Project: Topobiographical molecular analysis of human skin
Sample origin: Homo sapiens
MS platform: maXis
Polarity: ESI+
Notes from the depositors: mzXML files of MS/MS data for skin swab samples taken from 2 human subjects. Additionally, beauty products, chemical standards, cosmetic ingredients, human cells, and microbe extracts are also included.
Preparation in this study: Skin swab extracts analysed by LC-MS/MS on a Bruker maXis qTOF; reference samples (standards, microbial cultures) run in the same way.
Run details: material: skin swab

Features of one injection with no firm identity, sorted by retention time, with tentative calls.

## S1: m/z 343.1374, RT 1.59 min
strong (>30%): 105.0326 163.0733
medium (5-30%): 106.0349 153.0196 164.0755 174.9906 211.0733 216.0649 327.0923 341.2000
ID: Best ion formula, uncertain: C16H23O8+. This ion alone may not settle the call. Confidence 0.62.
Annotated peaks: m/z 105.0326 C7H5O+; m/z 163.0733 C10H11O2+; m/z 211.0733 C14H11O2+

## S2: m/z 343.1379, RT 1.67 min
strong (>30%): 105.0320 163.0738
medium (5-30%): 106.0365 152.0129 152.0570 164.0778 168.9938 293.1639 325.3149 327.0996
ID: Best ion formula, uncertain: C16H23O8+. This ion alone may not settle the call. Confidence 0.67.
Annotated peaks: m/z 105.0320 C7H5O+; m/z 163.0738 C10H11O2+

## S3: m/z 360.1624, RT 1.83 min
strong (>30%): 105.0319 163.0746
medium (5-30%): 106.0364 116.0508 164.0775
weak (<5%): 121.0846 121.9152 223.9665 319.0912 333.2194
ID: Ion C16H26NO8+, likely [M+NH4]+ of C16H22O8; structure open. A better scan would help confirm this. Confidence 0.75.
Annotated peaks: m/z 105.0319 C7H5O+; m/z 163.0746 C10H11O2+

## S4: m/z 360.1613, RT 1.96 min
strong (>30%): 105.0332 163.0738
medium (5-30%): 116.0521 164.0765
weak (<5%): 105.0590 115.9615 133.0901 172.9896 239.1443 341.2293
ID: Best ion formula, uncertain: C16H26NO8+. A better scan would help confirm this. Confidence 0.69.
Annotated peaks: m/z 105.0332 C7H5O+; m/z 163.0738 C10H11O2+

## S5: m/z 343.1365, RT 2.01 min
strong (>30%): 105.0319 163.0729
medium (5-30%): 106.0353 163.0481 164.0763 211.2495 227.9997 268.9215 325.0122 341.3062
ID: Best ion formula, uncertain: C16H23O8+. This ion alone may not settle the call. Confidence 0.52.
Annotated peaks: m/z 105.0319 C7H5O+; m/z 163.0729 C10H11O2+

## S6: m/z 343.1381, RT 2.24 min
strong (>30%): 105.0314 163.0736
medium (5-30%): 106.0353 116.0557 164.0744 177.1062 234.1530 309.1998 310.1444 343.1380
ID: Best ion formula, uncertain: C16H23O8+. This ion alone may not settle the call. Confidence 0.66.
Annotated peaks: m/z 105.0314 C7H5O+; m/z 163.0736 C10H11O2+; m/z 343.1380 C16H23O8+ precursor

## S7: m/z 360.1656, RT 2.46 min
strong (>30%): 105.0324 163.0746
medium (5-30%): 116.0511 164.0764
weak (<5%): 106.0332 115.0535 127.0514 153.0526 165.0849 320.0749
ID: Ion C16H26NO8+, likely [M+NH4]+ of C16H22O8; structure open. A better scan would help confirm this. Confidence 0.71.
Annotated peaks: m/z 105.0324 C7H5O+; m/z 163.0746 C10H11O2+

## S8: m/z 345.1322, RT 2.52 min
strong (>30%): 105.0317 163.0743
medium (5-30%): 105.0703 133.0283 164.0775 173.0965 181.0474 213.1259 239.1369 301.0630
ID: Best ion formula, uncertain: C19H21O6+. A better scan would help confirm this. Confidence 0.75.
Annotated peaks: m/z 105.0317 C7H5O+; m/z 105.0703 C8H9+; m/z 133.0283 C8H5O2+; m/z 163.0743 C10H11O2+; m/z 173.0965 C12H13O+; m/z 181.0474 C9H9O4+; m/z 213.1259 C15H17O+

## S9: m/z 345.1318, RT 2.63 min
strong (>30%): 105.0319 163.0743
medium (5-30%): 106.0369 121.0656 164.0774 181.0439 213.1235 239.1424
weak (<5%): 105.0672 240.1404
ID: Best ion formula, uncertain: C19H21O6+. A better scan would help confirm this. Confidence 0.73.
Annotated peaks: m/z 105.0319 C7H5O+; m/z 121.0656 C8H9O+; m/z 163.0743 C10H11O2+; m/z 239.1424 C17H19O+

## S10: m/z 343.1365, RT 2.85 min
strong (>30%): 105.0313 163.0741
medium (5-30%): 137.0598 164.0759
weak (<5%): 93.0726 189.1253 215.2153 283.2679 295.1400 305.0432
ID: Best ion formula, uncertain: C17H19N4O4+. A better scan would help confirm this. Confidence 0.65.
Annotated peaks: m/z 137.0598 C8H9O2+; m/z 163.0741 C10H11O2+; m/z 189.1253 C13H17O+

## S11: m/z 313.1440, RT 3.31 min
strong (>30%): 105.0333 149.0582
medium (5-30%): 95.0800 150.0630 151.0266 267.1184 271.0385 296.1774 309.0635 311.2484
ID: Best ion formula, uncertain: C19H21O4+. A better scan would help confirm this. Confidence 0.86.
Annotated peaks: m/z 105.0333 C7H5O+; m/z 149.0582 C9H9O2+

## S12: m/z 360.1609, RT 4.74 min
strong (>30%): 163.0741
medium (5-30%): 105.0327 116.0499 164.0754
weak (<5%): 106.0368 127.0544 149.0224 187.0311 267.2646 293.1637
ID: Best ion formula, uncertain: C16H26NO8+. A better scan would help confirm this. Confidence 0.71.
Annotated peaks: m/z 105.0327 C7H5O+; m/z 127.0544 C10H7+; m/z 163.0741 C10H11O2+

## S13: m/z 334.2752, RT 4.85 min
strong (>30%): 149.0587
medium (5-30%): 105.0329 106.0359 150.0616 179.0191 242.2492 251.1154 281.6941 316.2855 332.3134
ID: Best ion formula, uncertain: C21H36NO2+. Confidence 0.58.
Annotated peaks: m/z 105.0329 C7H5O+; m/z 149.0587 C9H9O2+; m/z 242.2492 C15H32NO+

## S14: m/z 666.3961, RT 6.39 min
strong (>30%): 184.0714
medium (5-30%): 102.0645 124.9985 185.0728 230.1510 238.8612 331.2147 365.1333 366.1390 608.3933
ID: Probably PC 24:2;O3, C32H60NO11P, as [M+H]+. A better scan would help confirm this. Confidence 0.76.
Annotated peaks: m/z 124.9985 C2H6O4P+; m/z 184.0714 C5H15NO4P+; m/z 230.1510 C15H20NO+

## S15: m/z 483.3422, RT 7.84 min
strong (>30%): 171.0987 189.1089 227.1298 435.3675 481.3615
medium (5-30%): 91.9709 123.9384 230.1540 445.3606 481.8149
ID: Best ion formula, uncertain: C26H47N2O6+. This ion alone may not settle the call.

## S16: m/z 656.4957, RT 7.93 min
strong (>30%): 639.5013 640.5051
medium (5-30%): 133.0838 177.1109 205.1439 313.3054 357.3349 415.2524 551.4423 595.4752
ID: Best ion formula, uncertain: C33H70NO11+. The call may need more than this one scan.

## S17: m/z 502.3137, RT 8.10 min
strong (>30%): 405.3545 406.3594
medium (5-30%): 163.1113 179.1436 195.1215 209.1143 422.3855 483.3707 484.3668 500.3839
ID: Ion formula C27H45NNaO6+; adduct and structure open. This ion alone may not settle the call. Much of the strong signal is not assigned to this ion.

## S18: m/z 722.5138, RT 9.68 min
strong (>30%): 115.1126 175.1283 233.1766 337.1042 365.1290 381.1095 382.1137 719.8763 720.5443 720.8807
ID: Best ion formula, uncertain: C41H73NO7P+.
